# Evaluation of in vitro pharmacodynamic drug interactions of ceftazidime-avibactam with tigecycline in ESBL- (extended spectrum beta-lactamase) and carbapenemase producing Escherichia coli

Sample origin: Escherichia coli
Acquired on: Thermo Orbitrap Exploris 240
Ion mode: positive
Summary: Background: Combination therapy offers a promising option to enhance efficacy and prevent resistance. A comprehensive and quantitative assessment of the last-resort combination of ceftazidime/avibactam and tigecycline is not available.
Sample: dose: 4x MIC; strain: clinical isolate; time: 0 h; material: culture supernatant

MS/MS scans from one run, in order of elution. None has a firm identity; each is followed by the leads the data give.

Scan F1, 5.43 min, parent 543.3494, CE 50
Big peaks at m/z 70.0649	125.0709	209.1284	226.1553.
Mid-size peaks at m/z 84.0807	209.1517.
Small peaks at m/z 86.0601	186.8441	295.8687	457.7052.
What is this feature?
Low-mass fragments fit 125.0709 C6H9N2O+, 86.0601 C4H8NO+, 84.0807 C5H10N+, 70.0649 C4H8N+. Often a marker: 84.0807 (lysine or pipecolate immonium), 70.0649 (proline immonium); isomers are possible. Ranked ion formulas (unconfirmed): C25H47N6O7+ (score 0.14, explains 81%). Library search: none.

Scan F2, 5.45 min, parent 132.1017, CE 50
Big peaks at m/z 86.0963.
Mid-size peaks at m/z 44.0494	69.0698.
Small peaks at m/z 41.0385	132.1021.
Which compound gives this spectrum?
[M+H]+ of C6H13NO2; probably Leucine, CC(C)CC(N)C(=O)O or a near isomer. Class: Carboxylic acids and derivatives.
Peaks: m/z 44.0494 C2H6N+ (C4H8O2 lost); m/z 69.0698 C5H9+ (CH5NO2 lost); m/z 86.0963 C5H12N+ (CH2O2 lost); m/z 132.1021 precursor
Ranked candidates for C6H13NO2 [M+H]+: Leucine, CC(C)CC(N)C(=O)O, p=41%; none of these, p=59%

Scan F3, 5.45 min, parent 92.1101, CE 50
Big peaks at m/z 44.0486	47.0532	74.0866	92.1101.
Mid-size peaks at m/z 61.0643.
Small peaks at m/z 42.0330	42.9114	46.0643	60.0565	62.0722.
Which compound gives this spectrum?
Neutral losses: C2H7N to 47.0532. No formula scored well. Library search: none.

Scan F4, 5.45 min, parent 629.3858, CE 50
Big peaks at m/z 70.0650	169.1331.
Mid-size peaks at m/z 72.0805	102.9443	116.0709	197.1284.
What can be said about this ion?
Low-mass fragments fit 169.1331 C9H17N2O+, 116.0709 C5H10NO2+, 72.0805 C4H10N+, 70.0650 C4H8N+. Often a marker: 70.0650 (proline immonium); isomers are possible. Ranked ion formulas (unconfirmed): C29H53N6O9+ (score 0.20, explains 89%). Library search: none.

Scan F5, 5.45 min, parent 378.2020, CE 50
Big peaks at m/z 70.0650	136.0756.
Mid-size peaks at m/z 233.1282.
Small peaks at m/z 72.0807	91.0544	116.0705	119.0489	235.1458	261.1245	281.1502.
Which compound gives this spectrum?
[M+H]+ of C19H27N3O5; a weak lead is Pro-Tyr-Val, CC(C)C(NC(=O)C(Cc1ccc(O)cc1)NC(=O)C1CCCN1)C(=O)O or something close to it.
Peaks: m/z 70.0650 C4H8N+; m/z 72.0807 C4H10N+; m/z 116.0705 C5H10NO2+; m/z 136.0756 C8H10NO+; m/z 233.1282 C13H17N2O2+ (C6H11NO3 lost)
Ranked candidates for C19H27N3O5 [M+H]+: Pro-Tyr-Val, CC(C)C(NC(=O)C(Cc1ccc(O)cc1)NC(=O)C1CCCN1)C(=O)O, p=20%; Val-Tyr-Pro, CC(C)C(N)C(=O)NC(Cc1ccc(O)cc1)C(=O)N1CCCC1C(=O)O, p=7%; Tyr-Val-Pro, CC(C)C(NC(=O)C(N)Cc1ccc(O)cc1)C(=O)N1CCCC1C(=O)O, p=6%; none of these, p=67%

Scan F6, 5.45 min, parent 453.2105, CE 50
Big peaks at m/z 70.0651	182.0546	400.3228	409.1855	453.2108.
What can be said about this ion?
The ion is C19H34KN4O6+. Another ion of the same compound would help confirm this.

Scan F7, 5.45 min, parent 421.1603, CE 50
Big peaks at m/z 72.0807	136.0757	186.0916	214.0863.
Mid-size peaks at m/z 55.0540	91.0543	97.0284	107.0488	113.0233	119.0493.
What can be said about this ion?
Low-mass fragments fit 136.0757 C8H10NO+, 113.0233 C5H5O3+, 107.0488 C7H7O+, 97.0284 C5H5O2+, 91.0543 C7H7+, 72.0807 C4H10N+, 55.0540 C4H7+. Often a marker: 136.0757 (tyrosine immonium), 91.0543 (benzyl or tropylium); isomers are possible. No formula scored well. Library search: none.

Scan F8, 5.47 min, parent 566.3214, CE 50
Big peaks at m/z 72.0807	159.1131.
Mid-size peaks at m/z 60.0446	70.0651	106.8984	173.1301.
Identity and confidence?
Low-mass fragments fit 159.1131 C7H15N2O2+, 72.0807 C4H10N+, 70.0651 C4H8N+, 60.0446 C2H6NO+. Often a marker: 70.0651 (proline immonium); isomers are possible. No formula scored well. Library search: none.

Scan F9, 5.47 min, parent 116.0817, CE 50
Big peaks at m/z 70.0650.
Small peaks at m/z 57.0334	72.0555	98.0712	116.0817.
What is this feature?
Likely formula C4H9N3O ([M+H]+, ion C4H10N3O+). The spectrum may be mixed.

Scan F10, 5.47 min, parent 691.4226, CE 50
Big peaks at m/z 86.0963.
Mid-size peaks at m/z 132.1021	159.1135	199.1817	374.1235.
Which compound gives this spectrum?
Low-mass fragments fit 132.1021 C6H14NO2+, 86.0963 C5H12N+. Often a marker: 86.0963 (leucine or isoleucine immonium); isomers are possible. No formula scored well. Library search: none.

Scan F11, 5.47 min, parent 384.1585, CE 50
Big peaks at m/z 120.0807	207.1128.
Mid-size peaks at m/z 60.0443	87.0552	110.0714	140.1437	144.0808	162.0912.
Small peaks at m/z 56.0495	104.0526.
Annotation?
[M+H]+ of C17H25N3O5S; probably Ser-Phe-Met, CSCCC(NC(=O)C(Cc1ccccc1)NC(=O)C(N)CO)C(=O)O or a near isomer. Class: Polypeptides.
Peaks: m/z 56.0495 C3H6N+; m/z 60.0443 C2H6NO+; m/z 87.0552 C3H7N2O+; m/z 104.0526 C4H10NS+; m/z 110.0714 C5H8N3+; m/z 120.0807 C8H10N+; m/z 140.1437 C9H18N+; m/z 144.0808 C10H10N+; m/z 162.0912 C10H12NO+; m/z 207.1128 C11H15N2O2+ (C6H11NO3S lost)
Ranked candidates for C17H25N3O5S [M+H]+: Ser-Phe-Met, CSCCC(NC(=O)C(Cc1ccccc1)NC(=O)C(N)CO)C(=O)O, p=72%; Phe-Ser-Met, CSCCC(NC(=O)C(CO)NC(=O)C(N)Cc1ccccc1)C(=O)O, p=7%; none of these, p=21%

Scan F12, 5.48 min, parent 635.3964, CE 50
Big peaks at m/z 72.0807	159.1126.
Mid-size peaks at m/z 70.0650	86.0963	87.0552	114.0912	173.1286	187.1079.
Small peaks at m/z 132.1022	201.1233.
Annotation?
Likely formula C14H27N3O5 ([2M+H]+, ion C28H55N6O10+). Another ion of the same compound would help confirm this.
Peaks: m/z 70.0650 C4H8N+; m/z 72.0807 C4H10N+; m/z 86.0963 C5H12N+; m/z 87.0552 C3H7N2O+; m/z 114.0912 C6H12NO+; m/z 132.1022 C6H14NO2+; m/z 159.1126 C7H15N2O2+; m/z 173.1286 C8H17N2O2+; m/z 187.1079 C8H15N2O3+; m/z 201.1233 C9H17N2O3+

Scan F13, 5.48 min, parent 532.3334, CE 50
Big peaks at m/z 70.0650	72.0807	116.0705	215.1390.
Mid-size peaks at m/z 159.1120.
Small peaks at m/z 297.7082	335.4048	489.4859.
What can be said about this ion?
Low-mass fragments fit 116.0705 C5H10NO2+, 72.0807 C4H10N+, 70.0650 C4H8N+. Often a marker: 70.0650 (proline immonium); isomers are possible. No formula scored well. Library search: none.

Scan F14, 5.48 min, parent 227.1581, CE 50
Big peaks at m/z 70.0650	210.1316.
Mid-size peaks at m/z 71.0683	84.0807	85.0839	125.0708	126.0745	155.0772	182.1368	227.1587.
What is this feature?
The ion is C11H20N3O2+. What was isolated is the M+1 isotope of that ion.

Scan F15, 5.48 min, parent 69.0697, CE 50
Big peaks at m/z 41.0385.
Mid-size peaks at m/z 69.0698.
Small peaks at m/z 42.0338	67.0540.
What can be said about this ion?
Best ion formula, uncertain: C5H9+.
Peaks: m/z 41.0385 C3H5+ (C2H4 lost); m/z 69.0698 precursor
Ranked candidates for C5H10O [M+H-H2O]+: 2-methyl-3-buten-2-ol, C=CC(C)(C)O, p=11%; PRENOL, CC(C)=CCO, p=4%; none of these, p=85%

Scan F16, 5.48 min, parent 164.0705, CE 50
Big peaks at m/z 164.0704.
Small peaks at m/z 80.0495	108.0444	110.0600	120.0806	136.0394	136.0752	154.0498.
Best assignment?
The ion is C9H10NO2+. Class: Pyridines and derivatives.
Peaks: m/z 80.0495 C5H6N+ (C4H4O2 lost); m/z 108.0444 C6H6NO+ (C3H4O lost); m/z 110.0600 C6H8NO+ (C3H2O lost); m/z 120.0806 C8H10N+ (CO2 lost); m/z 136.0394 C7H6NO2+ (C2H4 lost); m/z 136.0752 C8H10NO+ (CO lost); m/z 164.0704 precursor
Ranked candidates for C9H9NO2 [M+H]+: 2-cyclopropylpyridine-4-carboxylic acid, O=C(O)c1ccnc(C2CC2)c1, p=19%; none of these, p=81%

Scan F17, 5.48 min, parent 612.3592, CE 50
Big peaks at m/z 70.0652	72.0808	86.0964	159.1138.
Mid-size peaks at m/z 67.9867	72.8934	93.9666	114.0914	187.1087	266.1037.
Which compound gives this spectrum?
Low-mass fragments fit 114.0914 C6H12NO+, 86.0964 C5H12N+, 72.0808 C4H10N+, 70.0652 C4H8N+. Often a marker: 86.0964 (leucine or isoleucine immonium), 70.0652 (proline immonium); isomers are possible. No formula scored well. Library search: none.

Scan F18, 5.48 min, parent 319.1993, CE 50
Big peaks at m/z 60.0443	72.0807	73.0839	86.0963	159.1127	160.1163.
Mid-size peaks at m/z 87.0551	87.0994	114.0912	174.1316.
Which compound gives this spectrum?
Low-mass fragments fit 159.1127 C7H15N2O2+, 114.0912 C6H12NO+, 87.0551 C3H7N2O+, 86.0963 C5H12N+, 72.0807 C4H10N+, 60.0443 C2H6NO+. Often a marker: 86.0963 (leucine or isoleucine immonium); isomers are possible. No formula scored well. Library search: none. The spectrum may be mixed.

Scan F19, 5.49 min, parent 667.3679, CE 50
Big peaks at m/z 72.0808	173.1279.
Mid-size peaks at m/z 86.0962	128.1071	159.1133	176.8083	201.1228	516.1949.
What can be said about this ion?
Low-mass fragments fit 173.1279 C8H17N2O2+, 128.1071 C7H14NO+, 86.0962 C5H12N+, 72.0808 C4H10N+. Often a marker: 86.0962 (leucine or isoleucine immonium); isomers are possible. No formula scored well. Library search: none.

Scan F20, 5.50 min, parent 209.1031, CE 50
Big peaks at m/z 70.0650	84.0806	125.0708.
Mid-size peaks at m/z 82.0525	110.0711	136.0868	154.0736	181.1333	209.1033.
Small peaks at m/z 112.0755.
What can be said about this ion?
Best ion formula, uncertain: C9H13N4O2+. The spectrum may be mixed.
Peaks: m/z 70.0650 C4H8N+ (C5H5N3O2 lost); m/z 84.0806 C5H10N+ (C4H3N3O2 lost); m/z 110.0711 C5H8N3+ (C4H5NO2 lost); m/z 125.0708 C6H9N2O+ (C3H4N2O lost); m/z 136.0868 C7H10N3+ (C2H3NO2 lost); m/z 154.0736 C7H10N2O2+•; m/z 209.1033 precursor

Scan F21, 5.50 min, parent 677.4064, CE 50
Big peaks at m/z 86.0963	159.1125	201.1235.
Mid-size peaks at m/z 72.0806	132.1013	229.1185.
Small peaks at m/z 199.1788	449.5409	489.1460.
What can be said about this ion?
Low-mass fragments fit 159.1125 C7H15N2O2+, 86.0963 C5H12N+, 72.0806 C4H10N+. Often a marker: 86.0963 (leucine or isoleucine immonium); isomers are possible. Ranked ion formulas (unconfirmed): C29H61N2O15+ (score 0.29, explains 76%). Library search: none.

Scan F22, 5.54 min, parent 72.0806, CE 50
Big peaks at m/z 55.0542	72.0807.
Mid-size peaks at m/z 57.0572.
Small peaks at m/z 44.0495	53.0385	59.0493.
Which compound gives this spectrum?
The ion is C4H10N+. May be an in-source fragment.
Peaks: m/z 55.0542 C4H7+ (NH3 lost); m/z 72.0807 precursor

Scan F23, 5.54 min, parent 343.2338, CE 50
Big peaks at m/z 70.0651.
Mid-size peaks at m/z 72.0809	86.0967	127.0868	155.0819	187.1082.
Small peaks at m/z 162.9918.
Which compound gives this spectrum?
Likely formula C16H30N4O4 ([M+H]+, ion C16H31N4O4+).
Peaks: m/z 70.0651 C4H8N+; m/z 72.0809 C4H10N+; m/z 86.0967 C5H12N+; m/z 127.0868 C6H11N2O+; m/z 155.0819 C7H11N2O2+ (C9H20N2O2 lost); m/z 187.1082 C8H15N2O3+ (C8H16N2O lost)

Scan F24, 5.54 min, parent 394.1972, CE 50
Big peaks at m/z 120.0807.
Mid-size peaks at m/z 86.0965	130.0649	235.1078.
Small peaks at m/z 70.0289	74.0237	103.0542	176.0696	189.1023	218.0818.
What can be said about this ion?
Likely formula C19H27N3O6 ([M+H]+, ion C19H28N3O6+). Class: Polypeptides.
Peaks: m/z 70.0289 C3H4NO+; m/z 74.0237 C2H4NO2+; m/z 86.0965 C5H12N+; m/z 103.0542 C8H7+; m/z 120.0807 C8H10N+; m/z 130.0649 C9H8N+; m/z 235.1078 C12H15N2O3+ (C7H13NO3 lost)
Ranked candidates for C19H27N3O6 [M+H]+: Asp-Phe-Leu, CC(C)CC(NC(=O)C(Cc1ccccc1)NC(=O)C(N)CC(=O)O)C(=O)O, p=30%; Asp-Phe-Ile, CCC(C)C(NC(=O)C(Cc1ccccc1)NC(=O)C(N)CC(=O)O)C(=O)O, p=18%; none of these, p=52%

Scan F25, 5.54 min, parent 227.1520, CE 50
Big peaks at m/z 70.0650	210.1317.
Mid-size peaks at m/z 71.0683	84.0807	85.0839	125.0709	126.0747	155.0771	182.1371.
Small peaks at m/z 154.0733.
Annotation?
Low-mass fragments fit 125.0709 C6H9N2O+, 84.0807 C5H10N+, 70.0650 C4H8N+. Often a marker: 84.0807 (lysine or pipecolate immonium), 70.0650 (proline immonium); isomers are possible. No formula scored well. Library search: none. The spectrum may be mixed.

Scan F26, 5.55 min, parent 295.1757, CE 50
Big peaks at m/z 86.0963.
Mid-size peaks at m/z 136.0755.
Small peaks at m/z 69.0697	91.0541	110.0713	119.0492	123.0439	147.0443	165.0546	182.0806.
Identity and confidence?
Low-mass fragments fit 136.0755 C8H10NO+, 86.0963 C5H12N+. Often a marker: 86.0963 (leucine or isoleucine immonium); isomers are possible. Ranked ion formulas (unconfirmed): C14H23N4O3+ (score 0.24, explains 100%). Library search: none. The spectrum may be mixed.

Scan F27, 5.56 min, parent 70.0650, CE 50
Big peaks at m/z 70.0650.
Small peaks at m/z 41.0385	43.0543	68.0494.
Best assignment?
The ion is C4H8N+. May be an in-source fragment.
Peaks: m/z 41.0385 C3H5+ (CH3N lost); m/z 43.0543 C3H7+ (HCN lost); m/z 70.0650 precursor

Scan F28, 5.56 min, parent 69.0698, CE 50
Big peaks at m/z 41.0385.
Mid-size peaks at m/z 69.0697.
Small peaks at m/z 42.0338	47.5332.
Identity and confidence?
Best ion formula, uncertain: C5H9+.
Peaks: m/z 41.0385 C3H5+ (C2H4 lost); m/z 69.0697 precursor
Ranked candidates for C5H10O [M+H-H2O]+: 2-methyl-3-buten-2-ol, C=CC(C)(C)O, p=11%; PRENOL, CC(C)=CCO, p=4%; none of these, p=85%

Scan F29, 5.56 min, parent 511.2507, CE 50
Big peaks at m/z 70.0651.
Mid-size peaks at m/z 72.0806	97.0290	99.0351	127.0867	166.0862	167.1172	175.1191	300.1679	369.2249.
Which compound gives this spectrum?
Likely formula C22H34N6O8 ([M+H]+, ion C22H35N6O8+). Class: Polypeptides. This scan alone may not settle the call.
Peaks: m/z 70.0651 C4H8N+; m/z 72.0806 C4H10N+; m/z 97.0290 C5H5O2+; m/z 127.0867 C6H11N2O+; m/z 166.0862 C9H12NO2+; m/z 167.1172 C9H15N2O+; m/z 175.1191 C6H15N4O2+; m/z 300.1679 C14H24N2O5+•; m/z 369.2249 C16H29N6O4+ (C6H6O4 lost)
Ranked candidates for C22H34N6O8 [M+H]+: CC(NC(=O)C1CCCN1C(=O)CNC(=O)C1CC(O)CN1C(=O)C1CCCN1C(=O)CN)C(=O)O, p=48%; none of these, p=52%

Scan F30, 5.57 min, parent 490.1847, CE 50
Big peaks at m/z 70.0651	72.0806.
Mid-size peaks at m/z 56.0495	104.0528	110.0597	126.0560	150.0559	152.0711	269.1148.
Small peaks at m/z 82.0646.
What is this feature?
Low-mass fragments fit 110.0597 C6H8NO+, 72.0806 C4H10N+, 70.0651 C4H8N+, 56.0495 C3H6N+. Often a marker: 70.0651 (proline immonium); isomers are possible. No formula scored well. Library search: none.

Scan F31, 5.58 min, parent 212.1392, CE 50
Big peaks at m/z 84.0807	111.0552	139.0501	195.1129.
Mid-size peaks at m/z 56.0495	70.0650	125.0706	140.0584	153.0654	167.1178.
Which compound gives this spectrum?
Likely formula C10H17N3O2 ([M+H]+, ion C10H18N3O2+).
Peaks: m/z 56.0495 C3H6N+ (C7H12N2O2 lost); m/z 70.0650 C4H8N+ (C6H10N2O2 lost); m/z 84.0807 C5H10N+ (C5H8N2O2 lost); m/z 111.0552 C5H7N2O+ (C5H11NO lost); m/z 125.0706 C6H9N2O+ (C4H9NO lost); m/z 139.0501 C6H7N2O2+ (C4H11N lost); m/z 140.0584 C6H8N2O2+•; m/z 153.0654 C7H9N2O2+ (C3H9N lost); m/z 167.1178 C9H15N2O+ (CH3NO lost); m/z 195.1129 C10H15N2O2+ (NH3 lost)

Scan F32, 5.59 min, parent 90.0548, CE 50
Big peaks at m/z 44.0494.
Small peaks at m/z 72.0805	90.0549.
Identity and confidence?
The ion is C3H8NO2+. Class: Carboxylic acids and derivatives. May be an in-source fragment.
Peaks: m/z 44.0494 C2H6N+ (CH2O2 lost); m/z 90.0549 precursor

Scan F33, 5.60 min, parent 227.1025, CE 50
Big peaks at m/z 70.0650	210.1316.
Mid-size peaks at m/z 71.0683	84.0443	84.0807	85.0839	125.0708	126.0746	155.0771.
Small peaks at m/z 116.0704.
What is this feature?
The ion is C10H15N2O4+. This scan alone may not settle the call. Some main peaks are unassigned, so the spectrum may be mixed. The spectrum may be mixed.

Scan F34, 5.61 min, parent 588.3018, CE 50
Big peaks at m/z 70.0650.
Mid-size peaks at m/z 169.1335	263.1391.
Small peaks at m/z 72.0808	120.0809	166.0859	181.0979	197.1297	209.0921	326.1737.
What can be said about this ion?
[M+H]+ of C29H41N5O8; a weak lead is CC(C)C(NC(=O)C1CCCN1)C(=O)NC(CCC(=O)O)C(=O)N1CCCC1C(=O)NC(Cc1ccccc1)C(=O)O or something close to it.
Peaks: m/z 70.0650 C4H8N+; m/z 72.0808 C4H10N+; m/z 120.0809 C8H10N+; m/z 169.1335 C9H17N2O+; m/z 181.0979 C9H13N2O2+; m/z 263.1391 C14H19N2O3+
Ranked candidates for C29H41N5O8 [M+H]+: CC(C)C(NC(=O)C1CCCN1)C(=O)NC(CCC(=O)O)C(=O)N1CCCC1C(=O)NC(Cc1ccccc1)C(=O)O, p=39%; CC(C)C(N)C(=O)N1CCCC1C(=O)NC(CCC(=O)O)C(=O)N1CCCC1C(=O)NC(Cc1ccccc1)C(=O)O (in silico), p=6%; none of these, p=55%
